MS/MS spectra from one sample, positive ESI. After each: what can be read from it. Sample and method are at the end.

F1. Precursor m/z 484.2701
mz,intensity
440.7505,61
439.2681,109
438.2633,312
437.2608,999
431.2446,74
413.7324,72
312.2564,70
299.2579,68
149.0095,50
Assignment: Tentative formulas, best first: C21H43NO9P+ 0.11. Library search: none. Eluted at 6.2 min.

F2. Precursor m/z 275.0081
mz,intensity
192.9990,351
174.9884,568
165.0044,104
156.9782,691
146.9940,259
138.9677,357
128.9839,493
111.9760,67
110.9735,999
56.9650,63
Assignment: Reads as metal adduct ion. Eluted at 0.5 min.

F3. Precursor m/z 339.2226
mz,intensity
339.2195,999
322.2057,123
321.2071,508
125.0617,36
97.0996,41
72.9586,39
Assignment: Neutral losses: H2O to 321.2071. By mass alone: 97.0996 C7H13+. No confident formula. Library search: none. Eluted at 7.6 min.

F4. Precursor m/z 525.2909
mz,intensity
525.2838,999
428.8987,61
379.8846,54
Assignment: Ion formula C22H46NaO12+; adduct and structure open. Another ion of the same compound would help confirm this. Eluted at 3.4 min.

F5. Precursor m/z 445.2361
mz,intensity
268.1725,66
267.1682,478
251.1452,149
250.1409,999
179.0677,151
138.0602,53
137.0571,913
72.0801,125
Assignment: Tentatively JBIR-94, COc1cc(CCC(=O)NCCCCNC(=O)CCc2ccc(O)c(OC)c2)ccc1O (C24H32N2O6, [M+H]+). A better scan would help confirm this. Eluted at 4.0 min.
Peaks:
72.0801 = C4H10N+
137.0571 = C8H9O2+
179.0677 = C10H11O3+
250.1409 = C14H20NO3+
267.1682 = C14H23N2O3+
Candidates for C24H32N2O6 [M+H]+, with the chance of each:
JBIR-94, COc1cc(CCC(=O)NCCCCNC(=O)CCc2ccc(O)c(OC)c2)ccc1O, p=0.56
something else, p=0.44

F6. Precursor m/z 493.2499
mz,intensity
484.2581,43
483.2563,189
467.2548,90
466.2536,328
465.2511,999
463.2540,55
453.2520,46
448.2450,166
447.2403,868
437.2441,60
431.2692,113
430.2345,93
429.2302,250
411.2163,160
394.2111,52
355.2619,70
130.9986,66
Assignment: Neutral losses: CO to 465.2511, CH2O2 to 447.2403, CH2O2 + H2O to 429.2302. No confident formula. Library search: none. Eluted at 5.4 min.

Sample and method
Sample origin: Homo sapiens
Mass spectrometer: maXis
Clinical group: ulcerative colitis
Material: feces
Study: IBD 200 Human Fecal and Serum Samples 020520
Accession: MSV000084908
